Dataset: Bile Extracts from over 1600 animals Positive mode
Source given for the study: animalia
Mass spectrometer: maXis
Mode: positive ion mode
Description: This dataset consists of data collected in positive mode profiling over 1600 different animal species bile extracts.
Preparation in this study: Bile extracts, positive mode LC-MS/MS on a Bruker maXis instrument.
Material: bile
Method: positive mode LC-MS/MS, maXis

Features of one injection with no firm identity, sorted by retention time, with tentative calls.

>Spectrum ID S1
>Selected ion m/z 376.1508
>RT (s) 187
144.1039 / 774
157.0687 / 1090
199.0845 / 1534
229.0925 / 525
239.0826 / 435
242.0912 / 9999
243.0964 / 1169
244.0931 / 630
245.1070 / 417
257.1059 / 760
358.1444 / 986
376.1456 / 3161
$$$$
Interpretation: Likely formula C18H21N3O6 ([M+H]+, ion C18H22N3O6+).
Possible structures for C18H21N3O6 [M+H]+ (probability): Cc1cc2cc3c(=O)[nH]c(=O)nc-3n(CC(O)C(O)C(O)CO)c2cc1C (0.44) | Cc1cc2nc3c(=O)[nH]c(=O)cc-3n(CC(O)C(O)C(O)CO)c2cc1C (0.16) | none of these (0.40)

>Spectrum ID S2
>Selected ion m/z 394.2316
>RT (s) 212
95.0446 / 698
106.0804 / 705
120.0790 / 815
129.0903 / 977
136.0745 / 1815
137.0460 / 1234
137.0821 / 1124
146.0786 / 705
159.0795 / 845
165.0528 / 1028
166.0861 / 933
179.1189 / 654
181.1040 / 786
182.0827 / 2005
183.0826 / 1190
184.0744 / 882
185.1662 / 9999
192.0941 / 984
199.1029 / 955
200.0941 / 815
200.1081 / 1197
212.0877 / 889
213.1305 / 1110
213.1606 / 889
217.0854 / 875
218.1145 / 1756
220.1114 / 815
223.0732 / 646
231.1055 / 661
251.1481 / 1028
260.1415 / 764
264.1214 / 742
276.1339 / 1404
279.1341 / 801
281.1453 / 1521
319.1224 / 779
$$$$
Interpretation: Best ion formula, uncertain: C20H32N3O5+.

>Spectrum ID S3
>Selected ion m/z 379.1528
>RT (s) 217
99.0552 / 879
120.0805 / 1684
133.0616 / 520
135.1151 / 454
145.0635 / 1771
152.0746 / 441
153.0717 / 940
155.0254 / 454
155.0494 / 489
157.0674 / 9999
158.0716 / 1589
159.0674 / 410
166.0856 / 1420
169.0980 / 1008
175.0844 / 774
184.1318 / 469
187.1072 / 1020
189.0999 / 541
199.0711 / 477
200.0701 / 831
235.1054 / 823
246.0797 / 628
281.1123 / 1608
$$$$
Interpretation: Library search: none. Formula candidates: C15H27N2O7S+ (92% of fragment height). Fragments with one fitting formula: 120.0805 C8H10N+, 99.0552 C4H7N2O+. Possible markers: 120.0805 (phenylalanine immonium).

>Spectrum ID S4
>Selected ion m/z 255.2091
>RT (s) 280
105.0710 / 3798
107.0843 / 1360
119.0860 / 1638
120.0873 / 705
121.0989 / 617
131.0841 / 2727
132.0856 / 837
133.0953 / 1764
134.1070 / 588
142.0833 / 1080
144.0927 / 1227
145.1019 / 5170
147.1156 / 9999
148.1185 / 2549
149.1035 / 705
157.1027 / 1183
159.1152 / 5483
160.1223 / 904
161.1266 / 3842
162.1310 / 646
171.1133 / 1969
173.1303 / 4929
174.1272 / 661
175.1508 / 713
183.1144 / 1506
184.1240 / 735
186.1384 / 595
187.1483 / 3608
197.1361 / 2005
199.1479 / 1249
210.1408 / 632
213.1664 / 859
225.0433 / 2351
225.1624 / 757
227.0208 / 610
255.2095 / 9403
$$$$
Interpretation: Best ion formula, uncertain: C19H27+.

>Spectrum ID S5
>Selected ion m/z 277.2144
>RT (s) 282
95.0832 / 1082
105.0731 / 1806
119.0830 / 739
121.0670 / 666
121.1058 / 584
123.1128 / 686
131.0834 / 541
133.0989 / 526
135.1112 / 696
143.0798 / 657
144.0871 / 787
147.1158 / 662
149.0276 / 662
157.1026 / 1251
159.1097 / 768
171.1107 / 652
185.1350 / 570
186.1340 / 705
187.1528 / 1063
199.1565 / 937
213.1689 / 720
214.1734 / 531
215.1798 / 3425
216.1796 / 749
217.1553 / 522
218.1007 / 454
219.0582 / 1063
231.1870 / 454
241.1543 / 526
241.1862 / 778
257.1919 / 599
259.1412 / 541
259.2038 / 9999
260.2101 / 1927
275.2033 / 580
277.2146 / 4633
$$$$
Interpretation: Best ion formula, uncertain: C18H29O2+.
Possible structures for C18H28O2 [M+H]+ (probability): Bolandiol, CC12CCC3C4CCC(O)C=C4CCC3C1CCC2O (0.27) | none of these (0.73)

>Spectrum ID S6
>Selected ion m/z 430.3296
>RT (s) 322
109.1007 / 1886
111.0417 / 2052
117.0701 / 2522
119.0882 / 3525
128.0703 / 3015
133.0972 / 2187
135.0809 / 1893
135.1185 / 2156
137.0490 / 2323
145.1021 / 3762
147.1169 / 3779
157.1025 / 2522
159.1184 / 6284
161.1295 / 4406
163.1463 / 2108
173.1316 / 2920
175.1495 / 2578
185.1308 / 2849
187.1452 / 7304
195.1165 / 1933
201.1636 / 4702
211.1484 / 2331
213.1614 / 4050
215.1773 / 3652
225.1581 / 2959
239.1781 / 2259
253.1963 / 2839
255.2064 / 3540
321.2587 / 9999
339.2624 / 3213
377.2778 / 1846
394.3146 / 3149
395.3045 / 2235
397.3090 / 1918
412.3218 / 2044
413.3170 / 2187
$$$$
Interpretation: Composition C27H44NO3+; not identified further.

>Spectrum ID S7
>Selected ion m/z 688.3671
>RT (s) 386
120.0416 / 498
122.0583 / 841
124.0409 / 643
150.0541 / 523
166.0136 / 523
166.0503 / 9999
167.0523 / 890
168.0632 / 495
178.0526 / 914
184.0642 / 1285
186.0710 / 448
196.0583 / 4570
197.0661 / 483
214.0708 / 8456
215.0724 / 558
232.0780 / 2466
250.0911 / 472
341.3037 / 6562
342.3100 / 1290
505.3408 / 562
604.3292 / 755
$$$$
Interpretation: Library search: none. Formula candidates: C32H59NNaO11S+ (100% of fragment height).

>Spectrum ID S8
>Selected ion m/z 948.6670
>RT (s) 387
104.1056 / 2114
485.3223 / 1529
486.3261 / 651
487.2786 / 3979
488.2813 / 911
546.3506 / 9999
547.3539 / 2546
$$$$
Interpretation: Best ion formula, uncertain: C46H100N3O12P2+. This ion alone may not settle the call.

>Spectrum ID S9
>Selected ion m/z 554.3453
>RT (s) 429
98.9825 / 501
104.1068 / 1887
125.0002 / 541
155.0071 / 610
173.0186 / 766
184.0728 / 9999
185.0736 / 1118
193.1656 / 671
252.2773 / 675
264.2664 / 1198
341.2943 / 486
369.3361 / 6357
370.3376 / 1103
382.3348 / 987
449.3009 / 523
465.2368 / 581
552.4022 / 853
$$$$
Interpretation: Best ion formula, uncertain: C26H53NO9P+. Class: Glycerophospholipids.

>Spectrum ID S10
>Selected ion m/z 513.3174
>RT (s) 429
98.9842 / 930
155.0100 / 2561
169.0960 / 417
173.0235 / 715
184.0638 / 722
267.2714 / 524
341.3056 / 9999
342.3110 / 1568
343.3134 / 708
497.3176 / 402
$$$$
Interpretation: Probably LPG 18:0, C24H49O9P, as [M+H]+.

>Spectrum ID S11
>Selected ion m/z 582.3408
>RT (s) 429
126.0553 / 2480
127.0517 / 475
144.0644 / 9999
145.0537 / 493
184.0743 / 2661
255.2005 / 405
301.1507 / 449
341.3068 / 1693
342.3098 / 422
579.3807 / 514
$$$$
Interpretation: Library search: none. Formula candidates: C31H52NO7S+ (88% of fragment height). Fragments with one fitting formula: 126.0553 C6H8NO2+.

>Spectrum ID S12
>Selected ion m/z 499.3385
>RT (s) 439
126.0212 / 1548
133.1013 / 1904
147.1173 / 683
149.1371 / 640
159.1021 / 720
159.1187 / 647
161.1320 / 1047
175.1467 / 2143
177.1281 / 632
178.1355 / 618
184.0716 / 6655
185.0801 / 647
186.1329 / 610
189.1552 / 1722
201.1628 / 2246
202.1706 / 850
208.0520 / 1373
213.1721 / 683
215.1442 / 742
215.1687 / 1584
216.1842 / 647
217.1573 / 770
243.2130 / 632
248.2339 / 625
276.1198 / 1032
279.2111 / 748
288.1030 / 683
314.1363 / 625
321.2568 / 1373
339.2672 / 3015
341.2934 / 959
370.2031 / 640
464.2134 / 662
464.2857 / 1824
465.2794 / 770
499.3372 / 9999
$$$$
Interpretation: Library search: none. No confident formula. Fragments with one fitting formula: 161.1320 C12H17+, 147.1173 C11H15+, 133.1013 C10H13+.

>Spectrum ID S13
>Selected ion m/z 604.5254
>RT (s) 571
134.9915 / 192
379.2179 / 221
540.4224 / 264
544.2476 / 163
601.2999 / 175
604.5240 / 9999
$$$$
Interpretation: Composition C36H71NNaO4+; not identified further. This ion alone may not settle the call.
